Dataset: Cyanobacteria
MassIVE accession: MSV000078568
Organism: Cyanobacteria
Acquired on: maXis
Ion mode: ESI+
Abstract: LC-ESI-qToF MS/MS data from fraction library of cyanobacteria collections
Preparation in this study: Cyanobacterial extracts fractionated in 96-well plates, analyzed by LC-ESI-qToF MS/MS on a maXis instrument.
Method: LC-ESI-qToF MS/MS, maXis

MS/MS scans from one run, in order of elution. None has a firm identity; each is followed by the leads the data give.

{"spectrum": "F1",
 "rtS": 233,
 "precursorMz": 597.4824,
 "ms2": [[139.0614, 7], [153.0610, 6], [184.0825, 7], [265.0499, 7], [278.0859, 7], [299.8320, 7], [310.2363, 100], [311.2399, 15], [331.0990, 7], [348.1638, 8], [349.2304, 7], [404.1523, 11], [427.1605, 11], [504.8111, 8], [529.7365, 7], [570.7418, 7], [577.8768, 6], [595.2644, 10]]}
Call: Tentative composition C32H66N2NaO6+. This ion alone may not settle the call.
Assigned peaks: 349.2304 C16H33N2O6+ | 184.0825 C5H14NO6+ | 139.0614 C4H11O5+

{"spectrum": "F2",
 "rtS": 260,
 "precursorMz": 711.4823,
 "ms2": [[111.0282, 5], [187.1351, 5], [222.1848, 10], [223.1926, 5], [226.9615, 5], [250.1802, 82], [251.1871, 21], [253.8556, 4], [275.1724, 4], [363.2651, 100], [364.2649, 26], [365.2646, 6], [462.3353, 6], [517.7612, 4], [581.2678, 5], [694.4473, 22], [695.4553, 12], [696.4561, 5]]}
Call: Tentative composition C39H63N6O6+.
Assigned peaks: 695.4553 C38H59N6O6+ loss of CH4 | 694.4473 C39H60N5O6+ loss of NH3 | 250.1802 C15H24NO2+ | 223.1926 C12H23N4+ | 222.1848 C14H24NO+

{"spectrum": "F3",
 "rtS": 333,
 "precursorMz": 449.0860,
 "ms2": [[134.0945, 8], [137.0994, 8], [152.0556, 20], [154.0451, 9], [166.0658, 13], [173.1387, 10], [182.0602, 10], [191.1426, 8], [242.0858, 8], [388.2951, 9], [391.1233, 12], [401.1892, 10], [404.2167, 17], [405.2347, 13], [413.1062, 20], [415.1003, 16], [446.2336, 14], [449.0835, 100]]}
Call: Tentative composition C20H24Cl2N2NaO2S+. This ion alone may not settle the call.
Assigned peaks: 449.0835 C20H24Cl2N2NaO2S+ (precursor) | 413.1062 C20H23ClN2NaO2S+ loss of HCl | 391.1233 C20H24ClN2O2S+ loss of ClNa | 154.0451 C5H13ClNS+

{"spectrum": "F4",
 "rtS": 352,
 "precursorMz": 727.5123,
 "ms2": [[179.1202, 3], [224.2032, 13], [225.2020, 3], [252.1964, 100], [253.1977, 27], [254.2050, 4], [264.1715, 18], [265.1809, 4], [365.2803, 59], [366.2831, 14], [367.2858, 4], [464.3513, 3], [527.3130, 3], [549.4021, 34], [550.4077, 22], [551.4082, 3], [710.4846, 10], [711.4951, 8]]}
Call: C40H67N6O6+; most likely C40H66N6O6 as [M+H]+. No structure assigned. Class: Carboxylic acids and derivatives.
Structure candidates for C40H66N6O6 [M+H]+, most likely first: 0.48 Almiramide C, C=CCCCCC(C)C(=O)N(C)C(C(=O)N(C)C(C(=O)NC(C(=O)N(C)C(C)C(=O)N(C)C(Cc1ccccc1)C(N)=O)C(C)C)C(C)C)C(C)C | 0.52 none of these
Assigned peaks: 710.4846 C40H64N5O6+ loss of NH3 | 252.1964 C15H26NO2+ | 224.2032 C14H26NO+

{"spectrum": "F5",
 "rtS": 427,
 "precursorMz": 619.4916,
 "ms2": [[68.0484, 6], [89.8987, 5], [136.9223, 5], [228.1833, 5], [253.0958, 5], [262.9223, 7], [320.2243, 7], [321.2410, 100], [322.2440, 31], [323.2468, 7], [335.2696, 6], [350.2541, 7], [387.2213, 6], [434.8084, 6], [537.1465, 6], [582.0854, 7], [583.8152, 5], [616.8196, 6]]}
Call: Tentative composition C36H68NaO6+. A better scan would help confirm this.
